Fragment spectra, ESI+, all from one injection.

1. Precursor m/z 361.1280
strong (>30%): 74.0970 95.0496 [C6H7O+] 183.0652 [C9H11O4+ loss of C10H10O3] 256.2137 299.1061 301.1079 [C17H17O5+ loss of C2H4O2] 302.2190
medium (5-30%): 67.0549 [C5H7+] 81.0704 [C6H9+] 95.0859 [C7H11+] 107.0858 [C8H11+] 109.1015 [C8H13+] 121.1013 133.1012 147.1168 317.2121 329.1020 [C18H17O6+ loss of CH4O] 343.0977
Assignment: C19H21O7+; most likely C19H20O7 as [M+H]+. No structure assigned. tR 373 s.

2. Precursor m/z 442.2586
strong (>30%): 74.0970 [C4H12N+] 95.0859 [C7H11+] 195.1169 [C15H15+]
medium (5-30%): 81.0704 [C6H9+] 93.0703 [C7H9+] 107.0494 [C7H7O+] 107.0858 [C8H11+] 109.1015 [C8H13+] 119.0857 [C9H11+] 121.1013 133.1012 137.0597 [C8H9O2+] 149.0961 157.1010 169.1012 [C13H13+] 171.1167 209.1327 [C16H17+] 265.1948 [C20H25+ loss of C6H11NO5]
Assignment: Ion formula probably C26H36NO5+. tR 373 s.

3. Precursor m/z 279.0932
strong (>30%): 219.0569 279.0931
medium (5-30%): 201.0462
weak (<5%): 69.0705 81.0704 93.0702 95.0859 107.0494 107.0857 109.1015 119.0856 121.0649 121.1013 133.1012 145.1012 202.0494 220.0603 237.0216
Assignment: Ion formula probably C18H16OP+. tR 374 s.

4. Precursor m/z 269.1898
strong (>30%): 95.0859 [C7H11+ loss of C12H14O] 109.1015 [C8H13+ loss of C11H12O] 145.1011 149.0597 171.0805 [C12H11O+ loss of C7H14] 227.1427 [C16H19O+ loss of C3H6] 269.1892 [C19H25O+ precursor]
medium (5-30%): 69.0705 [C5H9+] 81.0704 [C6H9+ loss of C13H16O] 147.0804 147.1168 171.1165 175.1117 [C12H15O+ loss of C7H10] 185.0960 [C13H13O+ loss of C6H12] 189.1273 [C13H17O+ loss of C6H8] 197.1323 [C15H17+ loss of C4H8O] 199.1116 [C14H15O+ loss of C5H10] 213.1272 [C15H17O+ loss of C4H8]
Assignment: Ion formula probably C19H25O+. tR 376 s.

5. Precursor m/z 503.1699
strong (>30%): 74.0970 137.0596 [C8H9O2+] 147.0440 [C9H7O2+] 307.0961 [C19H15O4+ loss of C10H12O4]
medium (5-30%): 95.0860 [C7H11+] 107.0493 [C7H7O+] 107.0858 [C8H11+] 119.0493 [C8H7O+] 131.0492 [C9H7O+] 148.0473 161.0597 [C10H9O2+] 162.0674 [C10H10O2+•] 175.0754 [C11H11O2+] 177.0545 [C10H9O3+] 187.0752 [C12H11O2+] 215.0701 [C13H11O3+] 308.0996 321.1120 [C20H17O4+ loss of C9H10O4]
Assignment: C29H27O8+; most likely C29H26O8 as [M+H]+. No structure assigned. tR 366 s.
Possible structures for C29H26O8 [M+H]+ (probability): COc1cc(C2Oc3c(OC)cc(C=CC=O)cc3C2COC(=O)C=Cc2ccc(O)cc2)ccc1O (0.47); other (0.53)

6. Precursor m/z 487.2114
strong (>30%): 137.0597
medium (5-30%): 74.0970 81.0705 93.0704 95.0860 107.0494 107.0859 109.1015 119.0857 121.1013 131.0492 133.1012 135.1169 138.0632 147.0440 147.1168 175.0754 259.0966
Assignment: By mass alone: 137.0597 C8H9O2+, 119.0857 C9H11+, 109.1015 C8H13+, 107.0859 C8H11+, 107.0494 C7H7O+, 95.0860 C7H11+, 93.0704 C7H9+. tR 367 s.

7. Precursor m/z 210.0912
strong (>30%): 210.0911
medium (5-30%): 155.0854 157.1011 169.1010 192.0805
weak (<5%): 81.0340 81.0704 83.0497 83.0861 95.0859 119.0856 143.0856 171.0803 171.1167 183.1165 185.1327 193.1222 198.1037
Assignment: C14H12NO+; most likely C14H11NO as [M+H]+. No structure assigned. tR 368 s.

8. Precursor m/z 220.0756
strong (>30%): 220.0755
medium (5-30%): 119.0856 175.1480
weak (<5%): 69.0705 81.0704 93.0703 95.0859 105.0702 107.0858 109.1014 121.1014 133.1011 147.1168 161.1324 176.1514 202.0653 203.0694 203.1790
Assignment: Mass differences fit H2O to 202.0653. By mass alone: 109.1014 C8H13+, 107.0858 C8H11+, 105.0702 C8H9+, 95.0859 C7H11+, 93.0703 C7H9+, 81.0704 C6H9+. tR 368 s.

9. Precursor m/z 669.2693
strong (>30%): 137.0596 [C8H9O2+] 147.0440 [C9H7O2+]
medium (5-30%): 74.0970 119.0493 [C8H7O+] 138.0631 148.0473 151.0388 [C8H7O3+] 175.0752 [C11H11O2+] 297.1119 [C18H17O4+]
weak (<5%): 91.0546 107.0494 121.0287 131.0491 163.0753 187.0753 [C12H11O2+] 189.0912 201.0914 259.0966 [C15H15O4+]
Assignment: Ion formula probably C39H41O10+. tR 367 s.

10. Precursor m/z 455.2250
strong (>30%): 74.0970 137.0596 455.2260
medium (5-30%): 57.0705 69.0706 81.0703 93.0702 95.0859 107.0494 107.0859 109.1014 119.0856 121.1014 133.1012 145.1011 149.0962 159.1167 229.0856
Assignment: By mass alone: 119.0856 C9H11+, 109.1014 C8H13+, 107.0859 C8H11+, 107.0494 C7H7O+, 95.0859 C7H11+, 93.0702 C7H9+, 81.0703 C6H9+. tR 370 s.

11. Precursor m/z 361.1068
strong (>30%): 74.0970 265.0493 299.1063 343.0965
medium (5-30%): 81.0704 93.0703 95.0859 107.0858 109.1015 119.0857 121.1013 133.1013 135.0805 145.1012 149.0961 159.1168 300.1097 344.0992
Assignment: Mass differences fit H2O to 343.0965. By mass alone: 135.0805 C9H11O+, 119.0857 C9H11+, 109.1015 C8H13+, 107.0858 C8H11+, 95.0859 C7H11+, 93.0703 C7H9+, 81.0704 C6H9+. tR 369 s.

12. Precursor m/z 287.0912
strong (>30%): 133.1012 167.0338 [C8H7O4+ loss of C8H8O]
medium (5-30%): 81.0704 [C6H9+] 93.0703 [C7H9+ loss of C9H6O5] 95.0859 105.0702 [C8H9+ loss of C8H6O5] 107.0858 [C8H11+ loss of C8H4O5] 109.1014 119.0856 [C9H11+ loss of C7H4O5] 121.1013 145.1011 147.0440 [C9H7O2+ loss of C7H8O3] 147.1167 159.1168 168.0372 173.1324 287.0912 [C16H15O5+ precursor]
weak (<5%): 199.1479
Assignment: [M+H]+ of C16H14O5; probably Sakuranetin, COc1cc(O)c2c(c1)OC(c1ccc(O)cc1)CC2=O or a near isomer. tR 373 s.
Possible structures for C16H14O5 [M+H]+ (probability): Sakuranetin, COc1cc(O)c2c(c1)OC(c1ccc(O)cc1)CC2=O (0.16); COc1cc(O)cc2c1C(=O)CC(c1ccc(O)cc1)O2 (0.08); Helichrysetin, COc1cc(O)cc(O)c1C(=O)C=Cc1ccc(O)cc1 (0.08); Poriol, Cc1c(O)cc2c(c1O)C(=O)CC(c1ccc(O)cc1)O2 (0.04); other (0.64)

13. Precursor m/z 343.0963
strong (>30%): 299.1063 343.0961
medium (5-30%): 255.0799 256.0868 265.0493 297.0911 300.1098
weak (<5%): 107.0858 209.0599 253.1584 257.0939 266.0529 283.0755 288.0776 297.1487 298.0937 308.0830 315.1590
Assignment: Mass differences fit CO2 to 299.1063, C6H6 to 265.0493. Formula candidates: C22H15O4+ (52% of fragment height). If C22H15O4+: main product ions: 299.1063 C21H15O2+, 297.0911 C21H13O2+, 265.0493 C16H9O4+, 255.0799 C19H11O+. tR 368 s.

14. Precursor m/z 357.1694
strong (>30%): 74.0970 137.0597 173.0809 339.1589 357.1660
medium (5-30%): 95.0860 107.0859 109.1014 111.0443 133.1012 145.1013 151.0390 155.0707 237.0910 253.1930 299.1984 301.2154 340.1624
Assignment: Mass differences fit H2O to 339.1589. By mass alone: 173.0809 C8H13O4+, 155.0707 C8H11O3+, 111.0443 C6H7O2+, 109.1014 C8H13+, 107.0859 C8H11+, 95.0860 C7H11+. tR 366 s.

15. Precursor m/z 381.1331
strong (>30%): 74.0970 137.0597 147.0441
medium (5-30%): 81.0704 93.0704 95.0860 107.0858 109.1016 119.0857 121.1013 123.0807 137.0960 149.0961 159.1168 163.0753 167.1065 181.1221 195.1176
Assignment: By mass alone: 137.0960 C9H13O+, 123.0807 C8H11O+, 119.0857 C9H11+, 109.1016 C8H13+, 107.0858 C8H11+, 95.0860 C7H11+, 93.0704 C7H9+, 81.0704 C6H9+. tR 371 s.

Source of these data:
Source given for the study: environmental samples
Instrument: Q Exactive HF
Preparation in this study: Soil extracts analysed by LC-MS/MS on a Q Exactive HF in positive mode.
Material: forest soil
Method: positive mode LC-MS/MS, Q Exactive HF
Setting: forest
Study: Tuebingen Forest Soil Meta-Metabolome
